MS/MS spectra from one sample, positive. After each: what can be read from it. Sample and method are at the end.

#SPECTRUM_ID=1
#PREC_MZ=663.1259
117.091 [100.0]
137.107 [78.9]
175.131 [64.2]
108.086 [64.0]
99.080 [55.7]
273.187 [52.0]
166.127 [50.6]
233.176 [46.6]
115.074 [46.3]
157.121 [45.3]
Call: By mass alone: 137.107 C8H13N2+, 117.091 C6H13O2+, 99.080 C6H11O+. No confident formula. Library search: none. Elutes at 9.2 min.

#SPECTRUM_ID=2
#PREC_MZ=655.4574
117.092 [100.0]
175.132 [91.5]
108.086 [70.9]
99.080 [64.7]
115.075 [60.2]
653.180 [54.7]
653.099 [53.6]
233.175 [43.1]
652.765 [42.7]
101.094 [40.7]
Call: By mass alone: 99.080 C6H11O+. No confident formula. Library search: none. Elutes at 9.2 min.

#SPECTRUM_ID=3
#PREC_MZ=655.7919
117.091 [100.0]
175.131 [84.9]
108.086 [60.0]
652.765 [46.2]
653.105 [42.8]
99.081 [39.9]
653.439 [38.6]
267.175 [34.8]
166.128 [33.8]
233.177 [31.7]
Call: By mass alone: 117.091 C6H13O2+, 99.081 C6H11O+. No confident formula. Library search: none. Elutes at 9.2 min.

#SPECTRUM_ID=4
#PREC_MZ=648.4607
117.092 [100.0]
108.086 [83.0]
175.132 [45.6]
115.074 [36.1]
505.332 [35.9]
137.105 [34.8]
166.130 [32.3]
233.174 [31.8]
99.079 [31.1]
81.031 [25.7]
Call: No confident formula. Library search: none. Elutes at 9.2 min.

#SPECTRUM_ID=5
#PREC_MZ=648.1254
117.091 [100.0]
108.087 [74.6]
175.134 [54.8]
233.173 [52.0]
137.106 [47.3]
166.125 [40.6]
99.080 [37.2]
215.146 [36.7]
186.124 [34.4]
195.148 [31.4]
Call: By mass alone: 117.091 C6H13O2+. No confident formula. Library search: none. Elutes at 9.2 min.

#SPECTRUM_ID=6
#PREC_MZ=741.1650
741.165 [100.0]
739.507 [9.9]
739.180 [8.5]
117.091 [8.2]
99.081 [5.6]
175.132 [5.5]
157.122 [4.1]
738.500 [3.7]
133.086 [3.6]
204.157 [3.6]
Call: By mass alone: 133.086 C6H13O3+, 117.091 C6H13O2+. Commonly read as 133.086 (polyethylene glycol unit), though other structures fit. No confident formula. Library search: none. Elutes at 9.2 min.

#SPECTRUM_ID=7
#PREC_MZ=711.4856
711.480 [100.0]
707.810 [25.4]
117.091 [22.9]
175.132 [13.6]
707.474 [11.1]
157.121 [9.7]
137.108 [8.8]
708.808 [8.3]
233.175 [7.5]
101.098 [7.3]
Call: By mass alone: 137.108 C8H13N2+, 117.091 C6H13O2+. No confident formula. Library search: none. Elutes at 9.2 min.

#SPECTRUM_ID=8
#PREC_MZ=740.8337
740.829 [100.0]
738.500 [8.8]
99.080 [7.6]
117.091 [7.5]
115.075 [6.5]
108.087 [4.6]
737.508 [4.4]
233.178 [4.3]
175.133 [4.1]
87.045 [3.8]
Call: By mass alone: 117.091 C6H13O2+, 115.075 C6H11O2+. No confident formula. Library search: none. Elutes at 9.2 min.
